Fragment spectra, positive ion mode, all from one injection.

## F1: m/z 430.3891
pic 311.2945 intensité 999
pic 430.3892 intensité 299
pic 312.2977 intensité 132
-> Tentatively bis(2-hydroxyethyl)-methyl-(2-octadecanoyloxyethyl)azanium, CCCCCCCCCCCCCCCCCC(=O)OCC[N+](C)(CCO)CCO or a related isomer (C25H52NO4, [M]+). Retention time: 457 s.
Candidates, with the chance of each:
- bis(2-hydroxyethyl)-methyl-(2-octadecanoyloxyethyl)azanium, CCCCCCCCCCCCCCCCCC(=O)OCC[N+](C)(CCO)CCO as [M]+, p=62%
- 2-(2-prop-2-enoxyethoxy)ethyl octadecanoate, C=CCOCCOCCOC(=O)CCCCCCCCCCCCCCCCC as [M+NH4]+, p=4%
- 2-[2-[2-(methylamino)ethoxy]ethoxy]ethyl octadecanoate, CCCCCCCCCCCCCCCCCC(=O)OCCOCCOCCNC as [M+H]+, p=3%
- none of these, p=31%
Assigned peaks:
- 430.3892 = C25H52NO4+ (precursor)
- 311.2945 = C20H39O2+

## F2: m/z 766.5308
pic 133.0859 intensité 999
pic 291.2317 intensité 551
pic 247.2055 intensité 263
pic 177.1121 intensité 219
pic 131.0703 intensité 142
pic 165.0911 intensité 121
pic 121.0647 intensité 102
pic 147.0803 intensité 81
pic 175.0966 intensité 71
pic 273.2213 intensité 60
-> Tentatively CCCCCCCCCc1ccc(OCCOCCOCCOCCOCCOCCOCCOCCOCCOCCOCCOCCO)cc1 or a related isomer (C39H72O13, [M+NH4]+). Retention time: 458 s.
Candidates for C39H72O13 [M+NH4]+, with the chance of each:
- CCCCCCCCCc1ccc(OCCOCCOCCOCCOCCOCCOCCOCCOCCOCCOCCOCCO)cc1, p=36%
- CCC(C)CCC(CC)c1ccc(OCCOCCOCCOCCOCCOCCOCCOCCOCCOCCOCCOCCO)cc1, p=4%
- CCCCCCC(C)(C)c1ccc(OCCOCCOCCOCCOCCOCCOCCOCCOCCOCCOCCOCCO)cc1, p=3%
- none of these, p=57%
Assigned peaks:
- 291.2317 = C19H31O2+
- 273.2213 = C19H29O+
- 247.2055 = C17H27O+
- 177.1121 = C8H17O4+
- 175.0966 = C8H15O4+
- 165.0911 = C10H13O2+
- 147.0803 = C10H11O+
- 133.0859 = C6H13O3+
- 131.0703 = C6H11O3+
- 121.0647 = C8H9O+

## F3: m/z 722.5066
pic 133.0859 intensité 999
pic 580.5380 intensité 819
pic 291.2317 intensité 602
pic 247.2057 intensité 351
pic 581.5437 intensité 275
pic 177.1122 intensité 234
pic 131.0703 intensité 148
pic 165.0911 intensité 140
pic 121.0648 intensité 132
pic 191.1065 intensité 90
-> Tentatively CCCCCCCCCc1ccc(OCCOCCOCCOCCOCCOCCOCCOCCOCCOCCOCCO)cc1 or a related isomer (C37H68O12, [M+NH4]+). Retention time: 458 s.
Candidates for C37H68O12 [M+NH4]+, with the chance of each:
- CCCCCCCCCc1ccc(OCCOCCOCCOCCOCCOCCOCCOCCOCCOCCOCCO)cc1, p=39%
- CCCCCCC(C)(C)c1ccc(OCCOCCOCCOCCOCCOCCOCCOCCOCCOCCOCCO)cc1, p=5%
- CCC(C)CCC(CC)c1ccc(OCCOCCOCCOCCOCCOCCOCCOCCOCCOCCOCCO)cc1, p=5%
- CCCCCC(C)(CC)c1ccc(OCCOCCOCCOCCOCCOCCOCCOCCOCCOCCOCCO)cc1, p=4%
- none of these, p=47%
Assigned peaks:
- 291.2317 = C19H31O2+
- 247.2057 = C17H27O+
- 191.1065 = C12H15O2+
- 177.1122 = C8H17O4+
- 165.0911 = C10H13O2+
- 133.0859 = C6H13O3+
- 131.0703 = C6H11O3+
- 121.0648 = C8H9O+

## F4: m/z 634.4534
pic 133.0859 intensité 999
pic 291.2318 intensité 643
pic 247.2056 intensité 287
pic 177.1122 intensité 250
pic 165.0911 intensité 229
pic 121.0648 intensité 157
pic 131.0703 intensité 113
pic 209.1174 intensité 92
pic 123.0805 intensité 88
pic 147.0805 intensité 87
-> [M+NH4]+ of C33H60O10; best candidate, uncertain: Nonoxynol-9, CCCCCCCCCc1ccc(OCCOCCOCCOCCOCCOCCOCCOCCOCCO)cc1. Likely class: Phenol ethers. Retention time: 459 s.
Candidates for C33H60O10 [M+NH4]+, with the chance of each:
- Nonoxynol-9, CCCCCCCCCc1ccc(OCCOCCOCCOCCOCCOCCOCCOCCOCCO)cc1, p=65%
- CCC(C)CC(C)(CC)c1ccc(OCCOCCOCCOCCOCCOCCOCCOCCOCCO)cc1, p=6%
- CCC(C)CCC(CC)c1ccc(OCCOCCOCCOCCOCCOCCOCCOCCOCCO)cc1, p=5%
- CCCCCCC(C)(C)c1ccc(OCCOCCOCCOCCOCCOCCOCCOCCOCCO)cc1, p=4%
- none of these, p=20%
Assigned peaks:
- 291.2318 = C19H31O2+
- 247.2056 = C17H27O+
- 209.1174 = C12H17O3+
- 177.1122 = C8H17O4+
- 165.0911 = C10H13O2+
- 147.0805 = C10H11O+
- 133.0859 = C6H13O3+
- 131.0703 = C6H11O3+
- 123.0805 = C8H11O+
- 121.0648 = C8H9O+

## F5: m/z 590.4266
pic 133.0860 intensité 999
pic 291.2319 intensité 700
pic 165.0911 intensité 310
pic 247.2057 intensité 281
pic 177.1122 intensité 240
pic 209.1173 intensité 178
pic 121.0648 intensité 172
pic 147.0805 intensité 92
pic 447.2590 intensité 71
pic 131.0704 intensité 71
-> Tentatively CCCCCCCCCc1ccc(OCCOCCOCCOCCOCCOCCOCCOCCO)cc1 or a related isomer (C31H56O9, [M+NH4]+). Retention time: 460 s.
Candidates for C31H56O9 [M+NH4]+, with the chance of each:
- CCCCCCCCCc1ccc(OCCOCCOCCOCCOCCOCCOCCOCCO)cc1, p=32%
- CCCCCCC(C)(C)c1ccc(OCCOCCOCCOCCOCCOCCOCCOCCO)cc1, p=6%
- CCC(C)CCC(CC)c1ccc(OCCOCCOCCOCCOCCOCCOCCOCCO)cc1, p=4%
- CCCCC(CCCC)c1ccc(OCCOCCOCCOCCOCCOCCOCCOCCO)cc1, p=4%
- CCCCCC(C)(CC)c1ccc(OCCOCCOCCOCCOCCOCCOCCOCCO)cc1, p=3%
- none of these, p=51%
Assigned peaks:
- 447.2590 = C22H39O9+
- 291.2319 = C19H31O2+
- 247.2057 = C17H27O+
- 209.1173 = C12H17O3+
- 165.0911 = C10H13O2+
- 147.0805 = C10H11O+
- 131.0704 = C6H11O3+
- 121.0648 = C8H9O+

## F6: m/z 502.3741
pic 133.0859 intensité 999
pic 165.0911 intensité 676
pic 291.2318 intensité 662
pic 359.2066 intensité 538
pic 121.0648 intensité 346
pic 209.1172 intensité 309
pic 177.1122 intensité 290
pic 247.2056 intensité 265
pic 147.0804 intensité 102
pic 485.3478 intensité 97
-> Tentatively CCCCCCCCCc1ccc(OCCOCCOCCOCCOCCOCCO)cc1 or a related isomer (C27H48O7, [M+NH4]+). Likely class: Benzene and substituted derivatives. Retention time: 462 s.
Candidates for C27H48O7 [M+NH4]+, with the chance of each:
- CCCCCCCCCc1ccc(OCCOCCOCCOCCOCCOCCO)cc1, p=37%
- CCCCCCC(C)(C)c1ccc(OCCOCCOCCOCCOCCOCCO)cc1, p=29%
- CCC(C)CCC(CC)c1ccc(OCCOCCOCCOCCOCCOCCO)cc1, p=4%
- none of these, p=30%
Assigned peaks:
- 485.3478 = C27H49O7+ (NH3 lost)
- 359.2066 = C18H31O7+
- 247.2056 = C17H27O+
- 209.1172 = C12H17O3+
- 165.0911 = C10H13O2+
- 147.0804 = C10H11O+
- 121.0648 = C8H9O+

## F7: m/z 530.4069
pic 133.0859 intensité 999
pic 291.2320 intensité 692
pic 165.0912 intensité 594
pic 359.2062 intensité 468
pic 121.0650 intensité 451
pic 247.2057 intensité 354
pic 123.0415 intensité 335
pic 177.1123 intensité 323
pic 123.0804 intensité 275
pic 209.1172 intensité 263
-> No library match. Formula: undetermined. Low-mass fragments fit 121.0650 C8H9O+. Retention time: 463 s.

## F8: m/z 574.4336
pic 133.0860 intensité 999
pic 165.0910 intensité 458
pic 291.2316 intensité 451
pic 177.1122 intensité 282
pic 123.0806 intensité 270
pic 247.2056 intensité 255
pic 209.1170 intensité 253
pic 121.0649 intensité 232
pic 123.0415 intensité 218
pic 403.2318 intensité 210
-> Tentative composition C31H60NO8+. This spectrum alone may not be enough to confirm it. Retention time: 463 s.
Assigned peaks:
- 403.2318 = C20H35O8+
- 291.2316 = C19H31O2+
- 247.2056 = C17H27O+
- 209.1170 = C12H17O3+
- 165.0910 = C10H13O2+
- 123.0806 = C8H11O+
- 121.0649 = C8H9O+

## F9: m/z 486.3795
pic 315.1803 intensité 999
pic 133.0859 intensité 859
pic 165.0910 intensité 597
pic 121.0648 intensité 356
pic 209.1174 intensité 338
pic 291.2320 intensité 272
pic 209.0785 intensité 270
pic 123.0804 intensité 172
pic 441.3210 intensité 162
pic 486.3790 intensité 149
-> Tentative composition C27H52NO6+. Retention time: 464 s.
Assigned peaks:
- 486.3790 = C27H52NO6+ (precursor)
- 441.3210 = C25H45O6+ (C2H7N lost)
- 315.1803 = C16H27O6+
- 209.1174 = C12H17O3+
- 165.0910 = C10H13O2+
- 123.0804 = C8H11O+
- 121.0648 = C8H9O+

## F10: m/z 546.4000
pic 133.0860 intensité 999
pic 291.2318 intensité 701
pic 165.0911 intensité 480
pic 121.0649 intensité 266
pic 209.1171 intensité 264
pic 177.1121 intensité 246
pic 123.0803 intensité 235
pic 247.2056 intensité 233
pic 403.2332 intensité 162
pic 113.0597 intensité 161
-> Tentatively CCCCCCCCCc1ccc(OCCOCCOCCOCCOCCOCCOCCO)cc1 or a related isomer (C29H52O8, [M+NH4]+). Retention time: 467 s.
Candidates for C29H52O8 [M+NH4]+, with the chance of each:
- CCCCCCCCCc1ccc(OCCOCCOCCOCCOCCOCCOCCO)cc1, p=21%
- CCCCCCC(C)(C)c1ccc(OCCOCCOCCOCCOCCOCCOCCO)cc1, p=17%
- none of these, p=62%
Assigned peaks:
- 403.2332 = C20H35O8+
- 291.2318 = C19H31O2+
- 247.2056 = C17H27O+
- 209.1171 = C12H17O3+
- 165.0911 = C10H13O2+
- 123.0803 = C8H11O+
- 121.0649 = C8H9O+
- 113.0597 = C6H9O2+

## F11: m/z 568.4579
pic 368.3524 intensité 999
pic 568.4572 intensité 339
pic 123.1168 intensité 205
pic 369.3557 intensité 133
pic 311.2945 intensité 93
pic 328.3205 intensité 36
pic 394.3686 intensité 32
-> Ion C33H62NO6+, likely [M+H]+ of C33H61NO6; structure open. Retention time: 473 s.
Candidates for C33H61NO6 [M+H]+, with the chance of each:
- CCCCCCCCCCCCCCCCCC(=O)OCCN1C(C)(C)CC(OC(=O)CCC(=O)O)CC1(C)C (in silico), p=21%
- none of these, p=79%
Assigned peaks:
- 568.4572 = C33H62NO6+ (precursor)
- 368.3524 = C23H46NO2+
- 311.2945 = C20H39O2+
- 123.1168 = C9H15+

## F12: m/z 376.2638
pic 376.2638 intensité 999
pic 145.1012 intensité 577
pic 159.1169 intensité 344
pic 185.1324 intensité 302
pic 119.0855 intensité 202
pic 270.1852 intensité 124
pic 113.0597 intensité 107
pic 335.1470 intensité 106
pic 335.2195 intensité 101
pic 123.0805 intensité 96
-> Tentative composition C26H34NO+. This scan alone may not settle the call. Retention time: 476 s.
Candidates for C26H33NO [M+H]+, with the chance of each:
- CCCCCC=CCC=CCCCc1c(C)c(O)cc2c1[nH]c1ccccc12 (in silico), p=11%
- none of these, p=89%
Assigned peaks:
- 376.2638 = C26H34NO+ (precursor)
- 270.1852 = C18H24NO+
- 185.1324 = C14H17+
- 159.1169 = C12H15+
- 145.1012 = C11H13+
- 123.0805 = C8H11O+
- 119.0855 = C9H11+

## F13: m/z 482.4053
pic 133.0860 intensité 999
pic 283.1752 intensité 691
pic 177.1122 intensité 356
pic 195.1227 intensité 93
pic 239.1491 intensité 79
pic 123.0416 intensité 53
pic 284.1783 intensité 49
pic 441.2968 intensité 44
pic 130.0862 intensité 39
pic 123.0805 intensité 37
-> Ion C25H56NO7+, likely [M+NH4]+ of C25H52O7; structure open. Likely class: Organooxygen compounds. Retention time: 482 s.
Candidates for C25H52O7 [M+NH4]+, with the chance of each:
- CCCCCCCCCCCCCOCCOCCOCCOCCOCCOCCO, p=24%
- CCCCCCCCCCCC(C)OCCOCCOCCOCCOCCOCCO (in silico), p=8%
- none of these, p=68%
Assigned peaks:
- 283.1752 = C12H27O7+
- 239.1491 = C10H23O6+
- 195.1227 = C8H19O5+

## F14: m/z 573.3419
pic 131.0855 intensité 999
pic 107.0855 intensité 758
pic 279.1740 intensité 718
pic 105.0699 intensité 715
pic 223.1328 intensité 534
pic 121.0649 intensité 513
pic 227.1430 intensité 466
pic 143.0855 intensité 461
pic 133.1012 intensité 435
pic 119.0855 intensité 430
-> Tentative composition C33H49O8+. Retention time: 485 s.
Assigned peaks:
- 279.1740 = C20H23O+
- 227.1430 = C16H19O+
- 223.1328 = C13H19O3+
- 143.0855 = C11H11+
- 133.1012 = C10H13+
- 131.0855 = C10H11+
- 121.0649 = C8H9O+
- 119.0855 = C9H11+
- 107.0855 = C8H11+
- 105.0699 = C8H9+

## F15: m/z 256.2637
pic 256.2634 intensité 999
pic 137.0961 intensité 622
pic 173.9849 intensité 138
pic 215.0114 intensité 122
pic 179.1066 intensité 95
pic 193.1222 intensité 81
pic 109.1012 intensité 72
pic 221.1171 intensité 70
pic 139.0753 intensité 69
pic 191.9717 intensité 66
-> Tentative composition C16H34NO+. This spectrum alone may not be enough to confirm it. Retention time: 489 s.

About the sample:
Species: Streptomyces sp.
Acquired on: Q Exactive
Preparation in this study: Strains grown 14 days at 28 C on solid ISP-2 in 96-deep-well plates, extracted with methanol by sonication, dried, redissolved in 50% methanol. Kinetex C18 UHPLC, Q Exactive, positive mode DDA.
Run details: time: 14 days; extract: methanol; material: culture extract; medium: ISP-2 agar; method: C18 reversed phase, positive mode DDA, Q Exactive
Title: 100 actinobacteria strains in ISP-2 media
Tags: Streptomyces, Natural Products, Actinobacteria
